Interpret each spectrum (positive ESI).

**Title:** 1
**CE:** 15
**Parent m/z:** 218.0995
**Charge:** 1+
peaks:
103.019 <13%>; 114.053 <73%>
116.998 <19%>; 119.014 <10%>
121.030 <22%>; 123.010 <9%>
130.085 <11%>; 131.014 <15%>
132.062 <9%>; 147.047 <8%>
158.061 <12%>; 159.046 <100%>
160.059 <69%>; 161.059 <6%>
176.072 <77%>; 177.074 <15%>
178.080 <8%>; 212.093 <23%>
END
Ion C9H16NO5+, likely [M+H]+ of C9H15NO5; structure open. Much of the strong signal is not assigned to this ion. Eluted at 12.2 min.

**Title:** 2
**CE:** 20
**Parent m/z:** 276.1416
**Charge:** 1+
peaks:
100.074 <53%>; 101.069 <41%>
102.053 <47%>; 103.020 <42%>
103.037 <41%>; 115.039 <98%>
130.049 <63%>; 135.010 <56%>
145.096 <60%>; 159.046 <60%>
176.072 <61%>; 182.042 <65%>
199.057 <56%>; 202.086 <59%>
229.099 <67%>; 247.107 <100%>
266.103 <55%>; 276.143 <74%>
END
By mass alone: 130.049 C5H8NO3+, 103.037 C4H7O3+, 101.069 C4H9N2O+. Eluted at 12.3 min.

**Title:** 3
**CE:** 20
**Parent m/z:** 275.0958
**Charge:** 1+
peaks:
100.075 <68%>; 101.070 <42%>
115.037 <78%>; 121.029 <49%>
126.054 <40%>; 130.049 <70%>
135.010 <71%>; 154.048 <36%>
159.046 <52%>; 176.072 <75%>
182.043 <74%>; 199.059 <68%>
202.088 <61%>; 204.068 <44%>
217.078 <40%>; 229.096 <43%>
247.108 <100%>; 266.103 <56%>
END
By mass alone: 130.049 C5H8NO3+, 101.070 C4H9N2O+. Eluted at 12.3 min.

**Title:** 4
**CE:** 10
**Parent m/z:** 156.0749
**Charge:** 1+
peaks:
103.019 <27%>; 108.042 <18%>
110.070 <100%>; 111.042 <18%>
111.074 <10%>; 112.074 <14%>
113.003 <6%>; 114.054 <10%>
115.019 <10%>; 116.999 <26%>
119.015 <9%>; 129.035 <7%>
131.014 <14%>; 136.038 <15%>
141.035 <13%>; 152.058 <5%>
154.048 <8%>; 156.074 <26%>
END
[M+H]+ of C6H9N3O2, probably histidine, NC(Cc1c[nH]cn1)C(=O)O. Eluted at 12.4 min.

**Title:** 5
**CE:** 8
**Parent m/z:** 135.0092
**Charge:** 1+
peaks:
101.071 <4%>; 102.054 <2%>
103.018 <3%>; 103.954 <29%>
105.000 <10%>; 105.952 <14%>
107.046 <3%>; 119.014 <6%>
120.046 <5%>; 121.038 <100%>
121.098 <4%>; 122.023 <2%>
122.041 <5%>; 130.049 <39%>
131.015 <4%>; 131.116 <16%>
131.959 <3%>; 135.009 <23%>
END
Precursor loses CH2O to 105.000. Eluted at 12.4 min.

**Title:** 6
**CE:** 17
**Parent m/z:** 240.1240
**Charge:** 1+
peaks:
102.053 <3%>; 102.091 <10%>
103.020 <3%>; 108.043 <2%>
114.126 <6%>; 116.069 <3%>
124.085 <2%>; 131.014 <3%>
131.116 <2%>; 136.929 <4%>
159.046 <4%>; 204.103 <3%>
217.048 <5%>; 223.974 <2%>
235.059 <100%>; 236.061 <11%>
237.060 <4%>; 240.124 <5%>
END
By mass alone: 114.126 C7H16N+, 102.091 C5H12NO+. Eluted at 12.4 min.

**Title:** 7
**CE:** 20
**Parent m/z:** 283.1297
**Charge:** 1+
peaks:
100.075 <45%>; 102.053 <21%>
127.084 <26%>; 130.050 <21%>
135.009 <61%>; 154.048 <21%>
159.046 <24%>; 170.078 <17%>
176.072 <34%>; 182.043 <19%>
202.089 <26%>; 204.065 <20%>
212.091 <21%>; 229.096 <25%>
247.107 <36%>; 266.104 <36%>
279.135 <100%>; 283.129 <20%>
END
Ion formula probably C10H23N2O5S+. A better scan would help confirm this. Eluted at 12.4 min.

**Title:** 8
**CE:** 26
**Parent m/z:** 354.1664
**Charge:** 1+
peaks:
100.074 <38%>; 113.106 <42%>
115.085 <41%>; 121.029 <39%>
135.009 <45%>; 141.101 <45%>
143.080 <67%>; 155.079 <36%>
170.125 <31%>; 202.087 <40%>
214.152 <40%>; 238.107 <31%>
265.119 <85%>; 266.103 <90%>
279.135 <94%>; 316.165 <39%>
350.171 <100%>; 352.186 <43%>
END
Precursor loses C2H5NO2 to 279.135. By mass alone: 143.080 C6H11N2O2+, 115.085 C5H11N2O+, 113.106 C6H13N2+. Eluted at 12.5 min.

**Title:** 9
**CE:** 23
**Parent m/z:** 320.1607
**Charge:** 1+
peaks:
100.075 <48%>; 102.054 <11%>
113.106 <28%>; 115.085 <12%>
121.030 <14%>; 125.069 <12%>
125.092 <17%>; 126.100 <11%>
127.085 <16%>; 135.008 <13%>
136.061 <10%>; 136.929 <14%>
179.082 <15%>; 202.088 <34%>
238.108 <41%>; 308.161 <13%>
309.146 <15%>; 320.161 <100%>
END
By mass alone: 113.106 C6H13N2+, 102.054 C4H8NO2+. Eluted at 12.5 min.

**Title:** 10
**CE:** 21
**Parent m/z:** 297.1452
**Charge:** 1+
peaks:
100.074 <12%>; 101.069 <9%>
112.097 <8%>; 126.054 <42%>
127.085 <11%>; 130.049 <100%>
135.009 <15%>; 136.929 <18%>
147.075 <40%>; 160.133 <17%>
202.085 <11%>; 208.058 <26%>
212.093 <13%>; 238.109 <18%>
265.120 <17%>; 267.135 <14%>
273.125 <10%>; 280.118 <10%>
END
Ranked ion formulas (unconfirmed): C11H25N2O5S+, score 0.34. Precursor loses NH3 to 280.118, CH2O to 267.135, CH4O to 265.120. By mass alone: 160.133 C8H18NO2+, 147.075 C5H11N2O3+, 130.049 C5H8NO3+. Eluted at 12.6 min.

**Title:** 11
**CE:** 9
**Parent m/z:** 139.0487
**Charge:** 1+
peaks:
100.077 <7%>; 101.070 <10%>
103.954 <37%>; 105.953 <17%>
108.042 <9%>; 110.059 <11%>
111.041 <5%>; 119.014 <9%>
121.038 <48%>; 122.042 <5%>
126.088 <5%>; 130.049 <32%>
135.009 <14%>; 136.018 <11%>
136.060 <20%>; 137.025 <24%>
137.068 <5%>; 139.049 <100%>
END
Precursor loses H2O to 121.038. Eluted at 12.6 min.

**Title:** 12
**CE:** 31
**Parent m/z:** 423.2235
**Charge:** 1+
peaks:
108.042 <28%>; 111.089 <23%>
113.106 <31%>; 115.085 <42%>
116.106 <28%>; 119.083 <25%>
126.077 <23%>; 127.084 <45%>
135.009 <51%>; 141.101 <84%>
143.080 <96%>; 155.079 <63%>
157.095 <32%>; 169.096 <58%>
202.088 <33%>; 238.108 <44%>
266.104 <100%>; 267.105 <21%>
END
By mass alone: 143.080 C6H11N2O2+, 115.085 C5H11N2O+, 113.106 C6H13N2+. Eluted at 12.7 min.

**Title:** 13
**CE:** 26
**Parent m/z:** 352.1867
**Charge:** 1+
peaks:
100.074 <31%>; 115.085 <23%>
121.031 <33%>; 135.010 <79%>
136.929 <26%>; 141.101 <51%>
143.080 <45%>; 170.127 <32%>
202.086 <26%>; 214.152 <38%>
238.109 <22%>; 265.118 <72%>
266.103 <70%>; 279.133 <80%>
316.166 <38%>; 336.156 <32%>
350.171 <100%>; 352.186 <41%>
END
Ranked ion formulas (unconfirmed): C14H30N3O5S+, score 0.09. Precursor loses 2 H2O to 316.166. By mass alone: 170.127 C8H16N3O+, 143.080 C6H11N2O2+, 115.085 C5H11N2O+. Eluted at 12.7 min.

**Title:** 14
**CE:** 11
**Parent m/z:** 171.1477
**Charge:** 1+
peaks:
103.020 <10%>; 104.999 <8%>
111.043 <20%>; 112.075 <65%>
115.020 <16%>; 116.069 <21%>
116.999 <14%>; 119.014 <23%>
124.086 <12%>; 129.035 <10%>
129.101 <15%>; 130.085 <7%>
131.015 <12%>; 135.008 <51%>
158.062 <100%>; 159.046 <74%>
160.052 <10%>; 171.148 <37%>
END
Precursor loses C3H6 to 129.101, C3H9N to 112.075. Eluted at 12.7 min.

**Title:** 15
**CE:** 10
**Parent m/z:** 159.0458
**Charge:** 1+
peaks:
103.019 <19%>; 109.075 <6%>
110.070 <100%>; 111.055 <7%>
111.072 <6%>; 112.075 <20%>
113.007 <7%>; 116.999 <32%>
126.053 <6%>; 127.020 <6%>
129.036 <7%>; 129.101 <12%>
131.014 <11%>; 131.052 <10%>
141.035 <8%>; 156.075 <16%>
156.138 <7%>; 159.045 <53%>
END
Precursor loses CO to 131.052, C2H4 to 131.014, C3H6 to 116.999. By mass alone: 112.075 C6H10NO+, 111.055 C5H7N2O+, 110.070 C5H8N3+. Possible markers: 110.070 (histidine immonium). Eluted at 12.7 min.

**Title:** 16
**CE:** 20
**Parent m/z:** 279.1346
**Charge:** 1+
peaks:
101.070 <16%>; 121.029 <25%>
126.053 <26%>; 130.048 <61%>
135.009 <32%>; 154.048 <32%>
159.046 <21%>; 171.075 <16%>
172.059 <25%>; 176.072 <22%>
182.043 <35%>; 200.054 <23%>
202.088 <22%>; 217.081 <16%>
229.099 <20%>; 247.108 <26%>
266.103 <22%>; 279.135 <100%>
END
Precursor loses CH4O to 247.108. By mass alone: 130.048 C5H8NO3+, 101.070 C4H9N2O+. Eluted at 12.7 min.

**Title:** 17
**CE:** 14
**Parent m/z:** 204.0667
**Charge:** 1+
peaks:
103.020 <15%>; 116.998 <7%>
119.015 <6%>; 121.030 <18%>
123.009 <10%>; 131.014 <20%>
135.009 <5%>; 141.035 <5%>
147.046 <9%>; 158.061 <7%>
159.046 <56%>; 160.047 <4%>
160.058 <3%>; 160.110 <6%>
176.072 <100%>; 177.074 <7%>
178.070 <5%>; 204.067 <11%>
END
Ranked ion formulas (unconfirmed): C8H14NO3S+, score 0.74. Under C8H14NO3S+: fragment formulas: 176.072 C7H14NO2S+, 159.046 C7H11O2S+, 147.046 C6H11O2S+, 141.035 C7H9OS+, 123.009 C3H7O3S+, 121.030 C4H9O2S+, 119.015 C4H7O2S+, 103.020 C4H7OS+. Precursor loses CO to 176.072, CH3NO to 159.046. Eluted at 12.8 min.

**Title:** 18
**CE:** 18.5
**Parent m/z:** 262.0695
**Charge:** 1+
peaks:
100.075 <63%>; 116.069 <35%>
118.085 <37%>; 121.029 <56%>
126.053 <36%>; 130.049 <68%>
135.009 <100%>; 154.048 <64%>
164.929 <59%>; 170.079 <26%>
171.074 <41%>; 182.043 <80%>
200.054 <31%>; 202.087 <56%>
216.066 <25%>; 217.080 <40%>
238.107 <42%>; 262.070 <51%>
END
By mass alone: 171.074 C7H11N2O3+, 130.049 C5H8NO3+. Eluted at 12.8 min.

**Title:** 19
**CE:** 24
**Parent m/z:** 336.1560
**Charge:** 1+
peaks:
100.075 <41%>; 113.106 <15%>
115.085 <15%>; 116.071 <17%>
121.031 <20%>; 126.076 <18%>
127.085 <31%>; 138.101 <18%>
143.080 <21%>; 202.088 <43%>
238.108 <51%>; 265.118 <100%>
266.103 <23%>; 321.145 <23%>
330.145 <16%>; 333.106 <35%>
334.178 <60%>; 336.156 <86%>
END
By mass alone: 143.080 C6H11N2O2+, 138.101 C7H12N3+, 113.106 C6H13N2+. Eluted at 12.8 min.

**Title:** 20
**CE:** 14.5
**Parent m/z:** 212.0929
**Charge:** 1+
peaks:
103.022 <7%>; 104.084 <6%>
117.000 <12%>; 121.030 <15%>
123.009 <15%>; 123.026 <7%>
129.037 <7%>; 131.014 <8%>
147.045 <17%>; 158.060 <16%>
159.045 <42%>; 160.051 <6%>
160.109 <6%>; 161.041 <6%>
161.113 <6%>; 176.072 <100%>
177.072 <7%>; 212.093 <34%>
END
Ranked ion formulas (unconfirmed): C7H18NO4S+, score 0.59. Under C7H18NO4S+: main product ions: 176.072 C7H14NO2S+, 159.045 C7H11O2S+, 129.037 C6H9OS+, 123.026 C7H7S+, 121.030 C4H9O2S+, 117.000 C4H5O2S+. Precursor loses 2 H2O to 176.072, C3H9NO2 to 121.030. Eluted at 12.9 min.

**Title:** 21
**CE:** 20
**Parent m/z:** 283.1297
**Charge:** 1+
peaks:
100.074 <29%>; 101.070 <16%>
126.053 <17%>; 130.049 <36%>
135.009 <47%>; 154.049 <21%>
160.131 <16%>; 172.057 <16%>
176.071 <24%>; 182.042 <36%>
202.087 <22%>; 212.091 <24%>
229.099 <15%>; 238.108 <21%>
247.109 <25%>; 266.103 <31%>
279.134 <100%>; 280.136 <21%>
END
Ion formula probably C10H23N2O5S+. A better scan would help confirm this. Eluted at 12.9 min.

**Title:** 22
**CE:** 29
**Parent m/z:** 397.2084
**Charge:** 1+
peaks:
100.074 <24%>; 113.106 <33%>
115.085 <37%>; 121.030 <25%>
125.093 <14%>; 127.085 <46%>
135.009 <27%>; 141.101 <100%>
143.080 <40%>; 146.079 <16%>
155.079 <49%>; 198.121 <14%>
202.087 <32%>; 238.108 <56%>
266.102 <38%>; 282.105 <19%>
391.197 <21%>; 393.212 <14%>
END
By mass alone: 146.079 C6H12NO3+, 143.080 C6H11N2O2+, 115.085 C5H11N2O+, 113.106 C6H13N2+. Eluted at 13.0 min.

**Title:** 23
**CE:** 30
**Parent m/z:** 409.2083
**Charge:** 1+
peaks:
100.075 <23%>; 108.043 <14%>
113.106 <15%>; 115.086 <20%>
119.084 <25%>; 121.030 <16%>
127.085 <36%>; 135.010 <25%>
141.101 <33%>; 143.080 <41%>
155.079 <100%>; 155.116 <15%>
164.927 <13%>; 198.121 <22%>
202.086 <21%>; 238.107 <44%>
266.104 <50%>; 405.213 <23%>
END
By mass alone: 143.080 C6H11N2O2+, 119.084 C9H11+, 115.086 C5H11N2O+, 113.106 C6H13N2+. Eluted at 13.0 min.

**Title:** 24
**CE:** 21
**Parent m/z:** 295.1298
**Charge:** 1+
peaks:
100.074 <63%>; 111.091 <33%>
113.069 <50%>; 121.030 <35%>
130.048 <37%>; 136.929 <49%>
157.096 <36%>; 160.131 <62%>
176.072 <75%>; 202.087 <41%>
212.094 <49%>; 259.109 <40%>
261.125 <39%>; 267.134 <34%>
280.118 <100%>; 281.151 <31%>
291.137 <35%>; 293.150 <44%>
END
Ranked ion formulas (unconfirmed): C11H23N2O5S+, score 0.33. Precursor loses CO to 267.134, 2 H2O to 259.109. By mass alone: 130.048 C5H8NO3+, 113.069 C5H9N2O+, 111.091 C6H11N2+. Eluted at 13.0 min.

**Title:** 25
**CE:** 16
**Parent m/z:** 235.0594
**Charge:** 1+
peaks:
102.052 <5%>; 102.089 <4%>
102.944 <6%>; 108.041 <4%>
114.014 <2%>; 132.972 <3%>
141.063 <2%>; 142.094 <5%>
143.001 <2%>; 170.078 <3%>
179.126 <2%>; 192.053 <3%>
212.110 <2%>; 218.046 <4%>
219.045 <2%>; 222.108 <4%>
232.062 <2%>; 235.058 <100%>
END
Precursor loses HNCO to 192.053. Eluted at 13.0 min.

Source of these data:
Sample origin: Homo sapiens
MS platform: Agilent 6550 QTOF
Sample: method: HILIC positive mode; clinical group: unexplained infertility; material: follicular fluid; sample source: Follicular fluid; fertility status: UI
Title: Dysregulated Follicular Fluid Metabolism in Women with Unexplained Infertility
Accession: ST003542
